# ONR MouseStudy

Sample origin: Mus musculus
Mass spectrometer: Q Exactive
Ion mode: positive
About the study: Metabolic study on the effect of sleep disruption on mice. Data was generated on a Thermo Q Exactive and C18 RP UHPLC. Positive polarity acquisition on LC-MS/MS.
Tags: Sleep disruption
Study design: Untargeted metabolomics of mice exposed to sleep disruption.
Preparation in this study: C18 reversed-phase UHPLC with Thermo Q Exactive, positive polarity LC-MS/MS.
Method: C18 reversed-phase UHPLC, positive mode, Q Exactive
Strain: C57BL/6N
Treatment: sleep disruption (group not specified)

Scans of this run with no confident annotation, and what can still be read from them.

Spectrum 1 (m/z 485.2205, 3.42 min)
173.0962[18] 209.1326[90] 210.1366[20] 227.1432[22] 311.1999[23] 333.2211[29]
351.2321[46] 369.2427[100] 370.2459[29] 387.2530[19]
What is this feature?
Ion C24H37O8S+, likely [M+H]+ of C24H36O8S; structure open. Likely class: Steroids and steroid derivatives.
Fragment ions: 173.0962 C12H13O+; 209.1326 C16H17+; 227.1432 C16H19O+; 311.1999 C21H27O2+ (C3H10O6S lost); 387.2530 C24H35O4+ (H2O4S lost)

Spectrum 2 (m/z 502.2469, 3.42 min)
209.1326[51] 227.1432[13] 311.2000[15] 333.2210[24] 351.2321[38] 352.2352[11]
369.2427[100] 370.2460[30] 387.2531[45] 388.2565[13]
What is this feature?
Ion C24H40NO8S+, likely [M+NH4]+ of C24H36O8S; structure open.

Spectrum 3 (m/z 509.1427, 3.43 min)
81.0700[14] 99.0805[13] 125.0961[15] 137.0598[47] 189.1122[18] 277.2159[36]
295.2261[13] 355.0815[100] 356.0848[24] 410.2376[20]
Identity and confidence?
Fragments with one fitting formula: 81.0700 C6H9+. Tentative formulas, best first: C20H30O13P+ (90% of fragment height).

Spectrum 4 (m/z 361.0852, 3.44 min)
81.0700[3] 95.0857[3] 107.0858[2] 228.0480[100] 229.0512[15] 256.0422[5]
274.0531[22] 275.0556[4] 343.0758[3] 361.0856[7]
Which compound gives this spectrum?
Tentative formulas, best first: C17H17N2O5S+ (97% of fragment height). Top candidate: [M+H]+ of C17H16N2O5S. Assuming C17H17N2O5S+: main product ions: 274.0531 C14H12NO3S+, 256.0422 C14H10NO2S+, 228.0480 C13H10NOS+.

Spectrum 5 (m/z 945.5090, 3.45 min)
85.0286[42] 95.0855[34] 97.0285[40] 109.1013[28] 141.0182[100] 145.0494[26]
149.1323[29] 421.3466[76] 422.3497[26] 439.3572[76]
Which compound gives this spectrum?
Fragments with one fitting formula: 149.1323 C11H17+, 109.1013 C8H13+, 95.0855 C7H11+, 85.0286 C4H5O2+.

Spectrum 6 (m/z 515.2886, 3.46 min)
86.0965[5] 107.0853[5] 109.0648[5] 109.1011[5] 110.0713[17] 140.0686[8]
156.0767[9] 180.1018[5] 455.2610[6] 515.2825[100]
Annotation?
Fragments with one fitting formula: 109.1011 C8H13+, 107.0853 C8H11+, 86.0965 C5H12N+. Often a marker: 86.0965 (leucine or isoleucine immonium); isomers are possible.

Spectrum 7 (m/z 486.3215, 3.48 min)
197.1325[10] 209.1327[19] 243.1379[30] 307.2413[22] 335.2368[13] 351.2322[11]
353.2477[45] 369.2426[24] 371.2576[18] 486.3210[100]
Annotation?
Tentative composition C29H44NO5+.
Fragment ions: 197.1325 C15H17+; 209.1327 C16H17+; 243.1379 C16H19O2+; 307.2413 C23H31+ (C6H13NO5 lost); 335.2368 C24H31O+ (C5H13NO4 lost); 351.2322 C24H31O2+ (C5H13NO3 lost); 353.2477 C24H33O2+ (C5H11NO3 lost); 369.2426 C24H33O3+ (C5H11NO2 lost); 371.2576 C24H35O3+ (C5H9NO2 lost); 486.3210 C29H44NO5+ precursor

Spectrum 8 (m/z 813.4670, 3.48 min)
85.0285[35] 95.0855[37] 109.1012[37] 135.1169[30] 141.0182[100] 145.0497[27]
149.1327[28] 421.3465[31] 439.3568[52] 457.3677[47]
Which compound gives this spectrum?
Tentative composition C42H69O15+.
Fragment ions: 85.0285 C4H5O2+; 95.0855 C7H11+; 109.1012 C8H13+; 135.1169 C10H15+; 141.0182 C6H5O4+; 145.0497 C6H9O4+; 149.1327 C11H17+; 421.3465 C30H45O+; 439.3568 C30H47O2+; 457.3677 C30H49O3+

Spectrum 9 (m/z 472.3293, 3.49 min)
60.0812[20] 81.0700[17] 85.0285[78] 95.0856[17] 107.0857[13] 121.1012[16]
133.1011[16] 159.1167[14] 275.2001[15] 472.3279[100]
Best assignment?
Ion C25H46NO7+, likely [M+H]+ of C25H45NO7; structure open. Likely class: Fatty Acyls.
Fragment ions: 60.0812 C3H10N+; 81.0700 C6H9+; 85.0285 C4H5O2+; 95.0856 C7H11+; 107.0857 C8H11+; 159.1167 C12H15+; 472.3279 C25H46NO7+ precursor

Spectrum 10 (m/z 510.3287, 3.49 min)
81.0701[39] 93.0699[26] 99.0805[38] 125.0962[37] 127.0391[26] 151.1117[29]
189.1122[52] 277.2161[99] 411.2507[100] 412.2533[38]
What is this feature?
Tentative composition C24H48NO10+. This scan alone may not settle the call.
Fragment ions: 81.0701 C6H9+; 93.0699 C7H9+; 99.0805 C6H11O+; 125.0962 C8H13O+; 127.0391 C6H7O3+; 151.1117 C10H15O+; 189.1122 C9H17O4+; 277.2161 C18H29O2+

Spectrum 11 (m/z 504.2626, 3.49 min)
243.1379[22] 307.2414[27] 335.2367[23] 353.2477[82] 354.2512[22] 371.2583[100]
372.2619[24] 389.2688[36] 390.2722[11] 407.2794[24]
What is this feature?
Ion C24H42NO8S+, likely [M+NH4]+ of C24H38O8S; structure open.

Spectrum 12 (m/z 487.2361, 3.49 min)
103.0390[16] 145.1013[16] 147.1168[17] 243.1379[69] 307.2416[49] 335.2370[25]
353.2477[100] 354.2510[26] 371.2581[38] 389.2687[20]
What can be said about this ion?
Ion C24H39O8S+, likely [M+H]+ of C24H38O8S; structure open. Likely class: Steroids and steroid derivatives.
Fragment ions: 103.0390 C4H7O3+; 145.1013 C11H13+; 147.1168 C11H15+; 243.1379 C16H19O2+; 307.2416 C23H31+ (CH8O8S lost); 389.2687 C24H37O4+ (H2O4S lost)

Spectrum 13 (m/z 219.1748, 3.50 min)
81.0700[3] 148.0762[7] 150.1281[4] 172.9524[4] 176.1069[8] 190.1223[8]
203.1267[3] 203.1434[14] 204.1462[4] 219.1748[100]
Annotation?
Ion formula C15H23O+; adduct and structure open.

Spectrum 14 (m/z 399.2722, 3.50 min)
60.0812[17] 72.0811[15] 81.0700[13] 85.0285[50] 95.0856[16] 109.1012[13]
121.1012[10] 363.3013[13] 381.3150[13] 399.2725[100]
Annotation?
Fragments with one fitting formula: 109.1012 C8H13+, 95.0856 C7H11+, 85.0285 C4H5O2+, 81.0700 C6H9+, 72.0811 C4H10N+, 60.0812 C3H10N+. Often a marker: 85.0285 (the acylcarnitine marker); isomers are possible.

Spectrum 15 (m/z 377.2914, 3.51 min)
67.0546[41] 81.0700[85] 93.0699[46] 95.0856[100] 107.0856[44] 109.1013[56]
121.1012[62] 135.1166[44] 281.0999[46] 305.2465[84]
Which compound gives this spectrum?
Fragments with one fitting formula: 135.1166 C10H15+, 109.1013 C8H13+, 107.0856 C8H11+, 95.0856 C7H11+, 93.0699 C7H9+, 81.0700 C6H9+, 67.0546 C5H7+.

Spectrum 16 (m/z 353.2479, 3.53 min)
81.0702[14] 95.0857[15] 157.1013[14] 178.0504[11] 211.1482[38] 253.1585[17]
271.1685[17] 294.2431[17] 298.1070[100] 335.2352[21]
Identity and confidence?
Fragments with one fitting formula: 157.1013 C12H13+, 95.0857 C7H11+, 81.0702 C6H9+.

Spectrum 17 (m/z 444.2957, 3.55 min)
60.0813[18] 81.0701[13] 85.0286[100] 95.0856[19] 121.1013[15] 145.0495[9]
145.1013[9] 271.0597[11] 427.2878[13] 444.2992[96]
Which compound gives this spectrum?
Ion C23H42NO7+, likely [M+H]+ of C23H41NO7; structure open.
Fragment ions: 60.0813 C3H10N+; 81.0701 C6H9+; 85.0286 C4H5O2+; 95.0856 C7H11+; 145.0495 C6H9O4+; 145.1013 C11H13+; 444.2992 C23H42NO7+ precursor

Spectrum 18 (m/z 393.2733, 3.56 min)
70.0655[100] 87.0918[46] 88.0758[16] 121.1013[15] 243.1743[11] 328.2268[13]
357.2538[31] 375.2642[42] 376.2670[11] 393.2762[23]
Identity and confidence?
Ion C22H37N2O4+, likely [M+H]+ of C22H36N2O4; structure open.
Fragment ions: 70.0655 C4H8N+; 87.0918 C4H11N2+; 88.0758 C4H10NO+; 243.1743 C17H23O+ (C5H14N2O3 lost); 328.2268 C21H30NO2+ (CH7NO2 lost); 357.2538 C22H33N2O2+ (2 H2O lost); 375.2642 C22H35N2O3+ (H2O lost); 393.2762 C22H37N2O4+ precursor

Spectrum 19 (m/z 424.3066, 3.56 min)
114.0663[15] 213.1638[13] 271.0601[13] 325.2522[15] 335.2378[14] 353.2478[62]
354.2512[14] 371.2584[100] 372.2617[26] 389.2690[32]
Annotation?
[M+NH4]+ of C24H38O5; probably 3-alpha-7-beta-12-keto, CC(CCC(=O)O)C1CCC2C3C(O)CC4CC(O)CCC4(C)C3CC(=O)C12C or a near isomer. Likely class: Steroids and steroid derivatives.
Fragment ions: 213.1638 C16H21+; 325.2522 C23H33O+ (CH9NO4 lost); 335.2378 C24H31O+ (H11NO4 lost); 353.2478 C24H33O2+ (H9NO3 lost); 371.2584 C24H35O3+ (2 H2O + NH3 lost); 389.2690 C24H37O4+ (H2O + NH3 lost)
Ranked candidates for C24H38O5 [M+NH4]+: 3-alpha-7-beta-12-keto, CC(CCC(=O)O)C1CCC2C3C(O)CC4CC(O)CCC4(C)C3CC(=O)C12C: 0.47; CC(CCC(=O)O)C1CCC2C3C(=O)C(O)C4CC(O)CCC4(C)C3CCC12C: 0.05; 3alpha,12beta-Dihydroxy-11-oxo-5beta-cholan-24-oic Acid, CC(CCC(=O)O)C1CCC2C3CCC4CC(O)CCC4(C)C3C(=O)C(O)C12C: 0.04; CC(CCC(=O)O)C1CCC2C3OC(=O)CC4CC(O)CCC4(C)C3CCC12C: 0.03; CC(CCC(=O)O)C1CC(=O)C2C3CCC4CC(O)CCC4(C)C3CC(O)C12C: 0.03; other: 0.38

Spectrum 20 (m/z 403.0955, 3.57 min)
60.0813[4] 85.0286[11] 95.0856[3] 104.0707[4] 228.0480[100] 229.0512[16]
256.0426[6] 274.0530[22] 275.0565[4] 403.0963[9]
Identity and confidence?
Precursor loses C5H7NO3 to 274.0530. Tentative formulas, best first: C19H19N2O6S+ (89% of fragment height); C15H19N2O11+ (89% of fragment height). Top candidate: [M+H]+ of C19H18N2O6S. Assuming C19H19N2O6S+: assigned ions: 274.0530 C14H12NO3S+, 256.0426 C14H10NO2S+, 228.0480 C13H10NOS+, 104.0707 C4H10NO2+, 85.0286 C4H5O2+.

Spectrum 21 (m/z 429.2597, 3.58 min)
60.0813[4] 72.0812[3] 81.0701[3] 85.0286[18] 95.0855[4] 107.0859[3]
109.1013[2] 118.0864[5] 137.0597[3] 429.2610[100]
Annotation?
Ion C24H38NaO5+, likely [M+Na]+ of C24H38O5; structure open. This scan alone may not settle the call.
Fragment ions: 81.0701 C6H9+; 85.0286 C4H5O2+; 95.0855 C7H11+; 107.0859 C8H11+; 109.1013 C8H13+; 137.0597 C8H9O2+; 429.2610 C24H38NaO5+ precursor

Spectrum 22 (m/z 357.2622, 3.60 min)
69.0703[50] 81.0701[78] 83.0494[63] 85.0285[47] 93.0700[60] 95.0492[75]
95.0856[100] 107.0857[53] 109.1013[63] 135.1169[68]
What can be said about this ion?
Fragments with one fitting formula: 135.1169 C10H15+, 109.1013 C8H13+, 107.0857 C8H11+, 95.0856 C7H11+, 93.0700 C7H9+, 85.0285 C4H5O2+, 81.0701 C6H9+, 69.0703 C5H9+.

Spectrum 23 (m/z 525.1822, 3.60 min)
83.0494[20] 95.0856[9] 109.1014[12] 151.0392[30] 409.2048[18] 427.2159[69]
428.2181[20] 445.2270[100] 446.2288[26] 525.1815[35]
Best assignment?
Precursor loses SO3 to 445.2270. Fragments with one fitting formula: 109.1014 C8H13+, 95.0856 C7H11+.

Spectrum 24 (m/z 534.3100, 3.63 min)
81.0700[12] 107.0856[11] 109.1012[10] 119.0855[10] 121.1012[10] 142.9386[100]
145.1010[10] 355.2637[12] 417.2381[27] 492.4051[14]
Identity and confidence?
Fragments with one fitting formula: 145.1010 C11H13+, 119.0855 C9H11+, 109.1012 C8H13+, 107.0856 C8H11+, 81.0700 C6H9+.

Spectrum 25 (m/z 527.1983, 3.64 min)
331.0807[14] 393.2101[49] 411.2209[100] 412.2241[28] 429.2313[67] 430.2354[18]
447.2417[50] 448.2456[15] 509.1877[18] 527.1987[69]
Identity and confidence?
Precursor loses H2O to 509.1877, SO3 to 447.2417. Tentative formulas, best first: C23H35N4O6S2+ (94% of fragment height).

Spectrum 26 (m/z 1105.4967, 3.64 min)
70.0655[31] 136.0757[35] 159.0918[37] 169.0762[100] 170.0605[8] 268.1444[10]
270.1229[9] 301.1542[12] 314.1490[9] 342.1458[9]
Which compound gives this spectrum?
Fragments with one fitting formula: 70.0655 C4H8N+. Often a marker: 70.0655 (proline immonium); isomers are possible.

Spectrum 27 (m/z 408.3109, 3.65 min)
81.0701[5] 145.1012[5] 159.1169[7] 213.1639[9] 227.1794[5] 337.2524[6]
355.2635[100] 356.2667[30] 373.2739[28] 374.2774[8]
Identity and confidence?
Tentatively 7alpha-hydroxy-3-oxo-5beta-cholan-24-oate, CC(CCC(=O)O)C1CCC2C3C(O)CC4CC(=O)CCC4(C)C3CCC12C or a related isomer (C24H38O4, [M+NH4]+). Likely class: Steroids and steroid derivatives.
Fragment ions: 81.0701 C6H9+; 145.1012 C11H13+; 159.1169 C12H15+; 213.1639 C16H21+ (C8H21NO4 lost); 337.2524 C24H33O+ (H9NO3 lost); 355.2635 C24H35O2+ (2 H2O + NH3 lost); 373.2739 C24H37O3+ (H2O + NH3 lost)
Ranked candidates for C24H38O4 [M+NH4]+: Apocholic acid, CC(CCC(=O)O)C1CCC2=C3CCC4CC(O)CCC4(C)C3CC(O)C21C: 0.30; 7alpha-hydroxy-3-oxo-5beta-cholan-24-oate, CC(CCC(=O)O)C1CCC2C3C(O)CC4CC(=O)CCC4(C)C3CCC12C: 0.12; other: 0.58

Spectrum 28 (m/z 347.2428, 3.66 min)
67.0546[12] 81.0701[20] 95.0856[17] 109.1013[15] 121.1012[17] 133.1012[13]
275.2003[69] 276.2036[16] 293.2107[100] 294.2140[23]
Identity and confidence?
Ion C18H35O6+, likely [M+H]+ of C18H34O6; structure open. Likely class: Fatty Acyls.
Fragment ions: 67.0546 C5H7+; 81.0701 C6H9+; 95.0856 C7H11+; 109.1013 C8H13+; 275.2003 C18H27O2+ (H8O4 lost); 293.2107 C18H29O3+ (3 H2O lost)
Ranked candidates for C18H34O6 [M+H]+: Phloionic acid, O=C(O)CCCCCCCC(O)C(O)CCCCCCCC(=O)O: 0.30; other: 0.70

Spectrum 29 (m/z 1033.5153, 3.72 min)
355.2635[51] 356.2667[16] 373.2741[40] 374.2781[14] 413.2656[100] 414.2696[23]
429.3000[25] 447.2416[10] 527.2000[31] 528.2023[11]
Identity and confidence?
Tentative composition C50H81O22+. This scan alone may not settle the call.
Fragment ions: 355.2635 C24H35O2+; 373.2741 C24H37O3+; 413.2656 C26H37O4+; 429.3000 C27H41O4+; 447.2416 C18H39O12+

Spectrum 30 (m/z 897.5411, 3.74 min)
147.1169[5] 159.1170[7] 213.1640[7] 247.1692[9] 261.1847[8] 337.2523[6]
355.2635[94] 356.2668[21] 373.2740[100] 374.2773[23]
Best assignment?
Tentative composition C48H78N2NaO12+. This ion alone may not settle the call.
Fragment ions: 147.1169 C11H15+; 159.1170 C12H15+; 213.1640 C16H21+; 247.1692 C16H23O2+; 261.1847 C17H25O2+
